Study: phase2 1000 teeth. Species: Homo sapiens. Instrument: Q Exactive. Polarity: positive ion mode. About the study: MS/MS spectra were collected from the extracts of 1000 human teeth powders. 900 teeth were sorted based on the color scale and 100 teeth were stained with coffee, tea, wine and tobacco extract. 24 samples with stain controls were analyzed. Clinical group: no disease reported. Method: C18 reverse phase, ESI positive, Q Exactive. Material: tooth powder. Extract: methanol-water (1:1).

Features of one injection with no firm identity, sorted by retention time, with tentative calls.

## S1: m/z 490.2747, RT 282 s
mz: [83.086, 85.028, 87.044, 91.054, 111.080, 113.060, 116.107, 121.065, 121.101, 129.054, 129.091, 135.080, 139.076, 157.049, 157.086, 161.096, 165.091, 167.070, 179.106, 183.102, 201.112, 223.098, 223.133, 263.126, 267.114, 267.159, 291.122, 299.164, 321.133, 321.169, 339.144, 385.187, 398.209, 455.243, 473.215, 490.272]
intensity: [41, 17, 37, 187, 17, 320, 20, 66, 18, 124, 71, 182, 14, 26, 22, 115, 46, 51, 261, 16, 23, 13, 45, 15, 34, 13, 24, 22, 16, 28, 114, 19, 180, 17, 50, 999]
Low-mass fragments fit 157.086 C8H13O3+, 157.049 C7H9O4+, 135.080 C9H11O+, 129.091 C7H13O2+, 129.054 C6H9O3+, 121.101 C9H13+, 121.065 C8H9O+, 116.107 C6H14NO+, 113.060 C6H9O2+, 111.080 C7H11O+, 91.054 C7H7+, 87.044 C4H7O2+, 85.028 C4H5O2+, 83.086 C6H11+. Commonly read as 91.054 (benzyl or tropylium), though other structures fit. Formula: undetermined. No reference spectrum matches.

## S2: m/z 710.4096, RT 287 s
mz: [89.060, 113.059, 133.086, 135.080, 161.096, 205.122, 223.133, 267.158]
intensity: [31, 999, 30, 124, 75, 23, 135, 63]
Likely formula C37H56O12 ([M+NH4]+, ion C37H60NO12+). (p = 0.80).
Assigned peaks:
- 267.158: C15H23O4+
- 223.133: C13H19O3+
- 161.096: C11H13O+
- 135.080: C9H11O+
- 113.059: C6H9O2+
Chance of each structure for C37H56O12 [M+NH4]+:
- C=C(C)C(=O)OCCOCCOCCOCCOCCOCCOCCOc1ccc(C(C)(C)c2ccc(OCCOCCO)cc2)cc1 (in silico): 13%
- C=C(C)C(=O)OCCOCCOCCOCCOCCOCCOc1ccc(C(C)(C)c2ccc(OCCOCCOCCO)cc2)cc1 (in silico): 4%
- not listed: 83%

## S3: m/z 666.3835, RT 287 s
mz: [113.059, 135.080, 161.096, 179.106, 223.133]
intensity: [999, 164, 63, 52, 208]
Likely formula C35H52O11 ([M+NH4]+, ion C35H56NO11+). (p = 0.85).
Assigned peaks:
- 223.133: C13H19O3+
- 179.106: C11H15O2+
- 161.096: C11H13O+
- 135.080: C9H11O+
- 113.059: C6H9O2+
Chance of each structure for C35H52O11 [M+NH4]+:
- C=C(C)C(=O)OCCOCCOCCOc1ccc(C(C)(C)c2ccc(OCCOCCOCCOCCOCCO)cc2)cc1 (in silico): 8%
- C=C(C)C(=O)OCCOCCOCCOCCOCCOCCOc1ccc(C(C)(C)c2ccc(OCCOCCO)cc2)cc1 (in silico): 5%
- not listed: 87%

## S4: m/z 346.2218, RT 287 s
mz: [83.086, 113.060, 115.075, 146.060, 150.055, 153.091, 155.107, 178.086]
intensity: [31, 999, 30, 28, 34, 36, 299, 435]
Ion formula C17H32NO6+; adduct and structure open. This scan alone may not settle the call. (p = 0.92).
Assigned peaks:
- 178.086: C10H12NO2+ (C7H20O4 lost)
- 155.107: C9H15O2+ (C8H17NO4 lost)
- 113.060: C6H9O2+

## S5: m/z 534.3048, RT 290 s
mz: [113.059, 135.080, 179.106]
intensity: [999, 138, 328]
Likely formula C29H40O8 ([M+NH4]+, ion C29H44NO8+). Class: Benzene and substituted derivatives. (p = 0.83).
Assigned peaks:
- 179.106: C11H15O2+
- 135.080: C9H11O+
- 113.059: C6H9O2+
Chance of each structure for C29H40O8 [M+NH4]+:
- C=C(C)C(=O)OCCOCCOCCOCCOc1ccc(C(C)(C)c2ccc(OCCO)cc2)cc1 (in silico): 14%
- not listed: 86%

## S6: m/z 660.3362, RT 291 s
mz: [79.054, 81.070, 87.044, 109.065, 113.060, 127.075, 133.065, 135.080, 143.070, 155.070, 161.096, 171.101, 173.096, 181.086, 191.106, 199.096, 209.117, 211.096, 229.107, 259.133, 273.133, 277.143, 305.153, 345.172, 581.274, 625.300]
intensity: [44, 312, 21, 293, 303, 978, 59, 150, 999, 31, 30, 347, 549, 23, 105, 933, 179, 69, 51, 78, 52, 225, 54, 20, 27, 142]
Mass differences fit H2O + NH3 to 625.300. Ranked ion formulas (unconfirmed): C35H50NO11+ 0.67. Top candidate: [M+NH4]+ of C35H46O11. Under C35H50NO11+: fragments: 625.300 C35H45O10+, 305.153 C21H21O2+, 277.143 C16H21O4+, 273.133 C13H21O6+, 259.133 C16H19O3+, 229.107 C11H17O5+, 211.096 C11H15O4+, 209.117 C12H17O3+, 199.096 C10H15O4+, 191.106 C12H15O2+, 173.096 C12H13O+, 171.101 C9H15O3+, 143.070 C7H11O3+, 135.080 C9H11O+, 133.065 C9H9O+, 127.075 C7H11O2+, 113.060 C6H9O2+, 109.065 C7H9O+, 81.070 C6H9+, 79.054 C6H7+. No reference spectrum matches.

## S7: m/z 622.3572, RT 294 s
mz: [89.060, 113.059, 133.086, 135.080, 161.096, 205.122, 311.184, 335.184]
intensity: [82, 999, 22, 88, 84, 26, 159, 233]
Likely formula C33H48O10 ([M+NH4]+, ion C33H52NO10+). (p = 0.87).
Assigned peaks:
- 335.184: C19H27O5+
- 311.184: C17H27O5+
- 161.096: C11H13O+
- 135.080: C9H11O+
- 113.059: C6H9O2+
- 89.060: C4H9O2+
Chance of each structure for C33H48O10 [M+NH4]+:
- C=C(C)C(=O)OCCOCCOc1ccc(C(C)(C)c2ccc(OCCOCCOCCOCCOCCO)cc2)cc1 (in silico): 15%
- C=C(C)C(=O)OCCOCCOCCOc1ccc(C(C)(C)c2ccc(OCCOCCOCCOCCO)cc2)cc1 (in silico): 5%
- not listed: 80%

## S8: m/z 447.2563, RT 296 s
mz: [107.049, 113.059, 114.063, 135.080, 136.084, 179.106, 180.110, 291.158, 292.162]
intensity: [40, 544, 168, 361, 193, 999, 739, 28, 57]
Likely formula C25H32O6 ([M+NH4]+, ion C25H36NO6+). Class: Benzene and substituted derivatives. What was isolated is the M+1 isotope of that ion. (p = 0.93)

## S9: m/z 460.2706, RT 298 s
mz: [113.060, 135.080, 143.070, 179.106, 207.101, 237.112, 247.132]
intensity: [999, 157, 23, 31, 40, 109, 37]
Low-mass fragments fit 135.080 C9H11O+, 113.060 C6H9O2+. Ranked ion formulas (unconfirmed): C23H42NO6S+ 0.09. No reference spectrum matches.

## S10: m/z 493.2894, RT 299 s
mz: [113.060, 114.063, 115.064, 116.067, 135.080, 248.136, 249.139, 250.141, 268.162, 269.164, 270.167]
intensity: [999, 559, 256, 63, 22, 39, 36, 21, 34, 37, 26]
Ion formula probably C26H41N2O7+. Another ion of the same compound would help confirm this. (p = 0.70).
Assigned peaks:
- 113.060: C6H9O2+

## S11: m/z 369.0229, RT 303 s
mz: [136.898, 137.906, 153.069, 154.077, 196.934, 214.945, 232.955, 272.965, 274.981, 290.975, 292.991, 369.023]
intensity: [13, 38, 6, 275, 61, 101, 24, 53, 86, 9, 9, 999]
Reads as inorganic or metal-containing ion. (p = 0.80)

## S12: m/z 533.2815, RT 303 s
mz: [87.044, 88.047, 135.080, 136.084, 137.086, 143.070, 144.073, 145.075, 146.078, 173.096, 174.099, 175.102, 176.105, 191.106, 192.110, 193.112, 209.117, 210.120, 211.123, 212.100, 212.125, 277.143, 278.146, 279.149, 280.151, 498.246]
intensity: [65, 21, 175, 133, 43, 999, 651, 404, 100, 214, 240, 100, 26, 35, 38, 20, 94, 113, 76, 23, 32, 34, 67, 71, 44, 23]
Low-mass fragments fit 143.070 C7H11O3+, 135.080 C9H11O+, 87.044 C4H7O2+. Formula: undetermined. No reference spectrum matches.

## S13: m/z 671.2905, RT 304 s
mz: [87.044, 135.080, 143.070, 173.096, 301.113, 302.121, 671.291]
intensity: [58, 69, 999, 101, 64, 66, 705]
Ranked ion formulas (unconfirmed): C32H47O15+ 0.83. Top candidate: [M+H]+ of C32H46O15. Under C32H47O15+: main product ions: 301.113 C10H21O10+, 173.096 C12H13O+, 143.070 C7H11O3+, 135.080 C9H11O+, 87.044 C4H7O2+. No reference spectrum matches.

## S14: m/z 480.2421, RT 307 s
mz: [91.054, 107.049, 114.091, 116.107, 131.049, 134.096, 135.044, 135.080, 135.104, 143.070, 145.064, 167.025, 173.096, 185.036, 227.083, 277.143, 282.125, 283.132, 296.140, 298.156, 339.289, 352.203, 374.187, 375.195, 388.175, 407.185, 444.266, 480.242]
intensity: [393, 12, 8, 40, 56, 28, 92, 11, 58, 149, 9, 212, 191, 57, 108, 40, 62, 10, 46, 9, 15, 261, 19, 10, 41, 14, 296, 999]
Mass differences fit HCl to 444.266. Low-mass fragments fit 143.070 C7H11O3+, 134.096 C9H12N+, 116.107 C6H14NO+, 91.054 C7H7+. Commonly read as 91.054 (benzyl or tropylium), though other structures fit. Formula: undetermined. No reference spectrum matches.

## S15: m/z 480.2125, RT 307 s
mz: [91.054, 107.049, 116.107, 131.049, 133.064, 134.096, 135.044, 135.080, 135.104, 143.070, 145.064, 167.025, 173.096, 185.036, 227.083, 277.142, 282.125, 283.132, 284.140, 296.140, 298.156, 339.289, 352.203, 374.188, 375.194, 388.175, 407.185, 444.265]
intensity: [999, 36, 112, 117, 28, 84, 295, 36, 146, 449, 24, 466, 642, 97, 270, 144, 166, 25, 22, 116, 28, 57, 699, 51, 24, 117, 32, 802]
Ion formula probably C25H35ClNO6+. This scan alone may not settle the call. (p = 0.88).
Assigned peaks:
- 388.175: C21H26NO6+ (C4H9Cl lost)
- 374.188: C22H29ClNO2+ (C3H6O4 lost)
- 352.203: C20H31ClNO2+ (C5H4O4 lost)
- 296.140: C16H23ClNO2+ (C9H12O4 lost)
- 282.125: C15H21ClNO2+ (C10H14O4 lost)
- 277.142: C16H21O4+
- 227.083: C12H16ClO2+
- 185.036: C9H10ClO2+
- 173.096: C12H13O+
- 167.025: C9H8ClO+
- 143.070: C7H11O3+
- 135.044: C8H7O2+
- 131.049: C9H7O+
- 91.054: C7H7+

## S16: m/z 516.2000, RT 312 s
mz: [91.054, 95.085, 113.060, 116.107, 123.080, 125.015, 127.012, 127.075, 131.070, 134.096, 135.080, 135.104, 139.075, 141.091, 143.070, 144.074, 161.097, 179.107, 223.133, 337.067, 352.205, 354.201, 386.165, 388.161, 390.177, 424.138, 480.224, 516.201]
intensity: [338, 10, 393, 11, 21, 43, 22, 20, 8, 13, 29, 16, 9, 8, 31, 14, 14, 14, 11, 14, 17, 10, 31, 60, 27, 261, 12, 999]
Low-mass fragments fit 143.070 C7H11O3+, 135.080 C9H11O+, 127.075 C7H11O2+, 123.080 C8H11O+, 113.060 C6H9O2+, 91.054 C7H7+. Commonly read as 91.054 (benzyl or tropylium), though other structures fit. Formula: undetermined. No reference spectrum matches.
